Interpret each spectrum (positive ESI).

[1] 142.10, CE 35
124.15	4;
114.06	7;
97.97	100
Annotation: Tentative composition C6H12N3O+. A better scan would help confirm this. Retention 16.0 min.

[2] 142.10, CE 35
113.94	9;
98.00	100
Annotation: Tentative composition C6H12N3O+. A better scan would help confirm this. Retention 16.0 min.

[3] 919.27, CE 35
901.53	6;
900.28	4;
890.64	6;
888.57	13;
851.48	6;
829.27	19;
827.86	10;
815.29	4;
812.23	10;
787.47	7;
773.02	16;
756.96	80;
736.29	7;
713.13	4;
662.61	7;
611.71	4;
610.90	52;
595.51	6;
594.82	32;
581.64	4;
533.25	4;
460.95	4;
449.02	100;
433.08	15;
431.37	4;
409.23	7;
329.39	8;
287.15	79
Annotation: Tentative composition C39H51O25+. A better scan would help confirm this. Retention 15.8 min.
Ranked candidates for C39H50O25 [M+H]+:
  CC1OC(OCC2OC(Oc3c(-c4ccc(O)cc4)oc4cc(OC5OC(CO)C(O)C(O)C5O)cc(O)c4c3=O)C(O)C(OC3OC(CO)C(O)C(O)C3O)C2O)C(O)C(O)C1O (0.13)
  CC1OC(OCC2OC(OC3C(Oc4c(-c5ccc(O)c(O)c5)oc5cc(OC6OC(C)C(O)C(O)C6O)cc(O)c5c4=O)OC(CO)C(O)C3O)C(O)C(O)C2O)C(O)C(O)C1O (0.05)
  CC1OC(OCC2OC(Oc3c(-c4ccc(O)cc4)oc4cc(OC5OC(CO)C(O)C(O)C5O)cc(O)c4c3=O)C(O)C(O)C2OC2OC(CO)C(O)C(O)C2O)C(O)C(O)C1O (0.03)
  none of these (0.79)

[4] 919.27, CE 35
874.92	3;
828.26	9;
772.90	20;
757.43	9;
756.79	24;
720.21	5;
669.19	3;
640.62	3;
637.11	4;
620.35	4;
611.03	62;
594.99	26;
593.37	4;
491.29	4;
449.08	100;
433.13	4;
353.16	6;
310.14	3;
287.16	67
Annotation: Tentative composition C39H51O25+. A better scan would help confirm this. Retention 15.8 min.
Ranked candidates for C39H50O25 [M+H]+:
  CC1OC(OCC2OC(Oc3c(-c4ccc(O)cc4)oc4cc(OC5OC(CO)C(O)C(O)C5O)cc(O)c4c3=O)C(O)C(OC3OC(CO)C(O)C(O)C3O)C2O)C(O)C(O)C1O (0.13)
  CC1OC(OCC2OC(OC3C(Oc4c(-c5ccc(O)c(O)c5)oc5cc(OC6OC(C)C(O)C(O)C6O)cc(O)c5c4=O)OC(CO)C(O)C3O)C(O)C(O)C2O)C(O)C(O)C1O (0.05)
  CC1OC(OCC2OC(Oc3c(-c4ccc(O)cc4)oc4cc(OC5OC(CO)C(O)C(O)C5O)cc(O)c4c3=O)C(O)C(O)C2OC2OC(CO)C(O)C(O)C2O)C(O)C(O)C1O (0.03)
  none of these (0.79)

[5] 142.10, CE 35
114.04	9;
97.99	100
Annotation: Tentative composition C6H12N3O+. A better scan would help confirm this. Retention 15.9 min.

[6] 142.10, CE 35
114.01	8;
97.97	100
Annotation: Tentative composition C6H12N3O+. A better scan would help confirm this. Retention 16.0 min.

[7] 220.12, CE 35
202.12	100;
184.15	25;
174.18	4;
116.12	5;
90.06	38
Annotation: Composition C9H18NO5+; not identified further. A better scan would help confirm this. Retention 15.2 min.

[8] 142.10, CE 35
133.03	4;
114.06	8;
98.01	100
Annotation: Tentative composition C6H12N3O+. A better scan would help confirm this. Retention 15.2 min.

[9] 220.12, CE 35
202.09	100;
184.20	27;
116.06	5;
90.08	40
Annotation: Composition C9H18NO5+; not identified further. A better scan would help confirm this. Retention 15.2 min.

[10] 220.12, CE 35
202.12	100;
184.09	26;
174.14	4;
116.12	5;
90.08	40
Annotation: Composition C9H18NO5+; not identified further. A better scan would help confirm this. Retention 15.3 min.

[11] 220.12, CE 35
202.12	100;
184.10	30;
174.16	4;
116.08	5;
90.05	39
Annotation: Tentative composition C9H18NO5+. Retention 15.2 min.

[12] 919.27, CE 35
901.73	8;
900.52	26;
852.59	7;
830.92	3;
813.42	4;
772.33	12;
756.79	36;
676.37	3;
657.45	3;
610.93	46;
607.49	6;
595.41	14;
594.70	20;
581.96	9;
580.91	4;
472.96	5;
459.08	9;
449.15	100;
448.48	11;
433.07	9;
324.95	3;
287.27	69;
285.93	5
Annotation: Tentative composition C39H51O25+. A better scan would help confirm this. Retention 15.9 min.

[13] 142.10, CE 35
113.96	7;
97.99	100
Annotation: Composition C6H12N3O+; not identified further. A better scan would help confirm this. Retention 15.4 min.

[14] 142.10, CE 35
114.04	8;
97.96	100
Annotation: Tentative composition C6H12N3O+. A better scan would help confirm this. Retention 15.1 min.

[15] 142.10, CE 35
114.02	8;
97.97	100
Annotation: Tentative composition C6H12N3O+. A better scan would help confirm this. Retention 15.9 min.

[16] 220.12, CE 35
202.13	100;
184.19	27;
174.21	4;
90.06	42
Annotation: Composition C9H18NO5+; not identified further. A better scan would help confirm this. Retention 15.2 min.

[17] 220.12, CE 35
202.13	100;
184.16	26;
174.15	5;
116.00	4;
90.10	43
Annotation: Composition C9H18NO5+; not identified further. A better scan would help confirm this. Retention 15.3 min.

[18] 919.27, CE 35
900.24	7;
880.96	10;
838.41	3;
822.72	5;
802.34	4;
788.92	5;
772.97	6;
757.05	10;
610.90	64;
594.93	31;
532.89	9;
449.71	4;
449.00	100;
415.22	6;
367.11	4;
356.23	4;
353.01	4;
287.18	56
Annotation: Tentative composition C39H51O25+. A better scan would help confirm this. Retention 15.9 min.
Ranked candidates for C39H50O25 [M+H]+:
  CC1OC(OCC2OC(Oc3c(-c4ccc(O)cc4)oc4cc(OC5OC(CO)C(O)C(O)C5O)cc(O)c4c3=O)C(O)C(OC3OC(CO)C(O)C(O)C3O)C2O)C(O)C(O)C1O (0.13)
  CC1OC(OCC2OC(OC3C(Oc4c(-c5ccc(O)c(O)c5)oc5cc(OC6OC(C)C(O)C(O)C6O)cc(O)c5c4=O)OC(CO)C(O)C3O)C(O)C(O)C2O)C(O)C(O)C1O (0.05)
  CC1OC(OCC2OC(Oc3c(-c4ccc(O)cc4)oc4cc(OC5OC(CO)C(O)C(O)C5O)cc(O)c4c3=O)C(O)C(O)C2OC2OC(CO)C(O)C(O)C2O)C(O)C(O)C1O (0.03)
  none of these (0.79)

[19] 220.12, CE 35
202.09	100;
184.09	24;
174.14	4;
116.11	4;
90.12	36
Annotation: Composition C9H18NO5+; not identified further. A better scan would help confirm this. Retention 15.4 min.

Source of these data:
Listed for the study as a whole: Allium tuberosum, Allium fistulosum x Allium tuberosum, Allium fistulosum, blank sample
Instrument: LTQ-FT (Thermo Fisher Scientific)
Sample: tissue: leaf; organism: Allium tuberosum; cultivar: Kinumidori
Project: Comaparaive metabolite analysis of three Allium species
